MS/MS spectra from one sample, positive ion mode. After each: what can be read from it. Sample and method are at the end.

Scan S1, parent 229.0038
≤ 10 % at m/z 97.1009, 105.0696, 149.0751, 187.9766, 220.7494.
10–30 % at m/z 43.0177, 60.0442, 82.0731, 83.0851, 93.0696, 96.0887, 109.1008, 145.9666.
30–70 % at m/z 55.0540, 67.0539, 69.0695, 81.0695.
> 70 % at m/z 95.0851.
No confident formula. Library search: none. Retention 892 s. CE 35.

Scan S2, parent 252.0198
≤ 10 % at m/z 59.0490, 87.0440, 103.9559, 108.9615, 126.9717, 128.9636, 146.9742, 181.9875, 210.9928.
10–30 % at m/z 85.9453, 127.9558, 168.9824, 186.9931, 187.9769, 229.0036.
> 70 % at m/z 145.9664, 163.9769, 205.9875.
Likely inorganic or metal-containing ion. (p = 0.80). Retention 892 s. CE 35.

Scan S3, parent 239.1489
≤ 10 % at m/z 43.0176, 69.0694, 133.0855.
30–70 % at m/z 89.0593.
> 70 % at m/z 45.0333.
[M+H]+ of C10H22O6; probably pentaethylene glycol, OCCOCCOCCOCCOCCO or a near isomer. Class: Organooxygen compounds. (p = 0.80). Retention 893 s. CE 35.
Peak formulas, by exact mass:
133.0855: C6H13O3+
89.0593: C4H9O2+
69.0694: C5H9+
45.0333: C2H5O+
43.0176: C2H3O+
Candidates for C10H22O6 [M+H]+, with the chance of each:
pentaethylene glycol, OCCOCCOCCOCCOCCO, p=49%
not listed, p=51%

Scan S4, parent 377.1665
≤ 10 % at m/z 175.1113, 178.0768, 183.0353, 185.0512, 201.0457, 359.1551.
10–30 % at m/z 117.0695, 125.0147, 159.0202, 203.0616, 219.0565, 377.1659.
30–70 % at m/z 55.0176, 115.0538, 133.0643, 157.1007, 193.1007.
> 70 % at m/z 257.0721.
Tentative composition C24H26O2P+. Retention 893 s. CE 35.

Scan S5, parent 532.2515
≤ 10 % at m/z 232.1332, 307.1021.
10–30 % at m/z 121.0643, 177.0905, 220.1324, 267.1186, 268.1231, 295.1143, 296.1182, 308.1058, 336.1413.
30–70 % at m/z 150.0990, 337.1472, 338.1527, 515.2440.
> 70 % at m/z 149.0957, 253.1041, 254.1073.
Low-mass fragments fit 149.0957 C10H13O+, 121.0643 C8H9O+. No confident formula. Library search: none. Retention 894 s. CE 35.

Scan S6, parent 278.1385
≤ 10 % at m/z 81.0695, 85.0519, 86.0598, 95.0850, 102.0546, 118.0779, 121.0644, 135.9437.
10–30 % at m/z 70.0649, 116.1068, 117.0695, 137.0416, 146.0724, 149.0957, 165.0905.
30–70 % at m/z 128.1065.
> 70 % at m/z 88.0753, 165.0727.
Ion C15H20NO4+, likely [M+H]+ of C15H19NO4; structure open. Class: Carboxylic acids and derivatives. A better scan would help confirm this. (p = 0.91). Retention 894 s. CE 35.
Peak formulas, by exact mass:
165.0905: C10H13O2+
149.0957: C10H13O+
146.0724: C10H10O+•
128.1065: C7H14NO+
121.0644: C8H9O+
117.0695: C9H9+
116.1068: C6H14NO+
102.0546: C4H8NO2+
95.0850: C7H11+
88.0753: C4H10NO+
86.0598: C4H8NO+
81.0695: C6H9+
70.0649: C4H8N+

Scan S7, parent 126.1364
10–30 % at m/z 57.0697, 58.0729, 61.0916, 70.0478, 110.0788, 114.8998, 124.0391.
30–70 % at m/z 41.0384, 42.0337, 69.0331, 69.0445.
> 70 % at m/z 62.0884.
Precursor loses C5H8 to 58.0729. No confident formula. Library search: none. Retention 894 s. CE 35.

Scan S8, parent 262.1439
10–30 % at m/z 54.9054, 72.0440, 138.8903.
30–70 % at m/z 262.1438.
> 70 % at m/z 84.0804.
Tentative composition C15H20NO3+. (p = 0.84). Retention 894 s. CE 35.
Peak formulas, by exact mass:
262.1438: C15H20NO3+ (precursor)
84.0804: C5H10N+
72.0440: C3H6NO+

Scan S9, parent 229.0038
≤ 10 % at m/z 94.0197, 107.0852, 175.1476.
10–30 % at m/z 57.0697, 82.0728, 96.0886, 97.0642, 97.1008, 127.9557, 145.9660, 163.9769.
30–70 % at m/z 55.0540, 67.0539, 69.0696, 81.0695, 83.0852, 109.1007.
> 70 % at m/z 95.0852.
No confident formula. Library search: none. Retention 897 s. CE 35.

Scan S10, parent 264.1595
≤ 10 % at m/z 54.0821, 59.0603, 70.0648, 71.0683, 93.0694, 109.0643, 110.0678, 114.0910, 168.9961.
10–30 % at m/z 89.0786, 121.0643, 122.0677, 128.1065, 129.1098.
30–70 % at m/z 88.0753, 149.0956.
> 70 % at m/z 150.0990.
Ion C15H22NO3+, likely [M+H]+ of C15H21NO3; structure open. Some main peaks are unassigned, so the spectrum may be mixed. Retention 897 s. CE 35.

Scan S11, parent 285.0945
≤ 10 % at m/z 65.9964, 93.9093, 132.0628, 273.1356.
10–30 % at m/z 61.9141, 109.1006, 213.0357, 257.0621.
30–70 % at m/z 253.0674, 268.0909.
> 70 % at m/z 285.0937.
Precursor loses C2H4 to 257.0621, CH4O to 253.0674. Formula candidates: C17H17O2S+ 0.68; C11H18NaO7+ 0.22. If right, neutral C17H16O2S, [M+H]+. Under C17H17O2S+: main product ions: 257.0621 C15H13O2S+, 253.0674 C16H13OS+, 213.0357 C13H9OS+. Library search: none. Retention 898 s. CE 35.

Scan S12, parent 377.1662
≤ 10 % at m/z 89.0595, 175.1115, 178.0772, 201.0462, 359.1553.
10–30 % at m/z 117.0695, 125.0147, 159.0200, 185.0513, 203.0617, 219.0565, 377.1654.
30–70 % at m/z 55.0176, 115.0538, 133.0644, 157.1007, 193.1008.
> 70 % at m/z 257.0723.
Tentative composition C24H26O2P+. Retention 898 s. CE 35.

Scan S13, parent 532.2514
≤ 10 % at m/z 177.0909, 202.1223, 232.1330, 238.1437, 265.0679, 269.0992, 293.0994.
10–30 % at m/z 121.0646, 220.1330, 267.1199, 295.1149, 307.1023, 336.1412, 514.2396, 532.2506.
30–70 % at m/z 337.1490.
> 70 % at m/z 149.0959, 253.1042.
Precursor loses H2O to 514.2396. Formula candidates: C26H39NNaO9+ 0.83. If right, neutral C26H39NO9, [M+Na]+. Under C26H39NNaO9+: assigned ions: 514.2396 C26H37NNaO8+, 337.1490 C14H25O9+, 336.1412 C15H23NNaO6+, 295.1149 C13H20NaO6+, 293.0994 C13H18NaO6+, 269.0992 C11H18NaO6+, 267.1199 C12H20NaO5+, 265.0679 C11H14NaO6+, 253.1042 C11H18NaO5+, 238.1437 C13H20NO3+, 232.1330 C14H18NO2+, 220.1330 C13H18NO2+, 202.1223 C13H16NO+, 177.0909 C11H13O2+, 149.0959 C10H13O+, 121.0646 C8H9O+. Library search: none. Retention 899 s. CE 35.

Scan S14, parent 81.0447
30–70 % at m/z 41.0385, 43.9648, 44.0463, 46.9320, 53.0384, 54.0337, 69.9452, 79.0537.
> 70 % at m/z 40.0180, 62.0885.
Composition C4H5N2+; not identified further. Retention 899 s. CE 35.

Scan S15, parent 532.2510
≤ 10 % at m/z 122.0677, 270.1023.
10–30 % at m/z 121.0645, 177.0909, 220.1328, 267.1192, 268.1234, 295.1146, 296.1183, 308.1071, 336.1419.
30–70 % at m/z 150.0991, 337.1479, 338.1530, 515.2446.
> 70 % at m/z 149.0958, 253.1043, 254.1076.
Low-mass fragments fit 149.0958 C10H13O+, 121.0645 C8H9O+. No confident formula. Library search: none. Retention 899 s. CE 35.

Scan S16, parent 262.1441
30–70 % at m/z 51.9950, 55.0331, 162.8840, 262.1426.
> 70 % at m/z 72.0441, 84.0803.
Tentative composition C15H20NO3+. (p = 0.65). Retention 899 s. CE 35.
Peak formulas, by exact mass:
262.1426: C15H20NO3+ (precursor)
84.0803: C5H10N+
72.0441: C3H6NO+
51.9950: C3O+•

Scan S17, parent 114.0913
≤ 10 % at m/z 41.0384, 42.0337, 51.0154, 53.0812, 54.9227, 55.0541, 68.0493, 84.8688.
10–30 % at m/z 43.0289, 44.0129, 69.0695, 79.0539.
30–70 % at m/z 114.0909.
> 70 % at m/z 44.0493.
[M+H]+ of C6H11NO; probably Caprolactam, OC1=NCCCCC1 or a near isomer. Class: Lactams. (p = 0.76). Retention 900 s. CE 35.
Peak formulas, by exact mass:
114.0909: C6H12NO+ (precursor)
79.0539: C6H7+ loss of H2O + NH3
69.0695: C5H9+ loss of CH3NO
68.0493: C4H6N+ loss of C2H6O
55.0541: C4H7+ loss of C2H5NO
44.0493: C2H6N+ loss of C4H6O
44.0129: CH2NO+ loss of C5H10
42.0337: C2H4N+ loss of C4H8O
41.0384: C3H5+ loss of C3H7NO
Candidates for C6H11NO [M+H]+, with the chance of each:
Caprolactam, OC1=NCCCCC1, p=40%
Cyclohexanone oxime, ON=C1CCCCC1, p=9%
not listed, p=51%

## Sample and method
Organism or sample type: Homo sapiens
Acquired on: Thermo Orbitrap Fusion Lumos Tribrid
Method: HILIC positive
Treatment: CD19 CAR T cell therapy
Material: bone marrow serum
Time: day 28 after CAR T infusion
Clinical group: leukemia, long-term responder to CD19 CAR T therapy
Run details: outcome: Long-term responders
Study: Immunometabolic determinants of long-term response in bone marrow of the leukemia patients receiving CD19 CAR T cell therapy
